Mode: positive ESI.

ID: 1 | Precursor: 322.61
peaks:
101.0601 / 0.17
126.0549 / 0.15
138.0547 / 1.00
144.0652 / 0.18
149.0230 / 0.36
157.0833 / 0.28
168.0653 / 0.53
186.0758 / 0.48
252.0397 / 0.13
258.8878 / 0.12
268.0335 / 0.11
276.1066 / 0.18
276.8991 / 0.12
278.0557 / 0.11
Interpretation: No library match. Formula: undetermined. Fragments with one fitting formula: 101.0601 C5H9O2+. RT = 7.8 min

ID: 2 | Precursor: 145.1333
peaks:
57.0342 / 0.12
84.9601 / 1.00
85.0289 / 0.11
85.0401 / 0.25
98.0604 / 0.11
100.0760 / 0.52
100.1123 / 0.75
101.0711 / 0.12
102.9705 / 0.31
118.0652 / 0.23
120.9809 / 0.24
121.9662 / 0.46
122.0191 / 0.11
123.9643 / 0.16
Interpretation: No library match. Formula: undetermined. Fragments with one fitting formula: 101.0711 C4H9N2O+, 100.1123 C6H14N+, 100.0760 C5H10NO+, 57.0342 C3H5O+. RT = 7.8 min

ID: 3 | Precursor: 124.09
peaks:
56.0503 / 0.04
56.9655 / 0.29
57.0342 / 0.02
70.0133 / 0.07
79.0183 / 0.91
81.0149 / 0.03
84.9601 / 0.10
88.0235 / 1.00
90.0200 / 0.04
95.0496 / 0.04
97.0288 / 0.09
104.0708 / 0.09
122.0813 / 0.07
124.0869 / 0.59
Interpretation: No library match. Formula: undetermined. RT = 7.9 min

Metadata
Sample origin: Nostoc punctiforme
Mass spectrometer: Q Exactive
Preparation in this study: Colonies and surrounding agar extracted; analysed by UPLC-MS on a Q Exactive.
Sample: extract: colony and surrounding agar; genotype: wild type; medium: BG110 agar (no nitrogen); strain: ATCC 29133 (PCC 73102)
Data set: Nostoc punctiforme ATCC 29133
Accession: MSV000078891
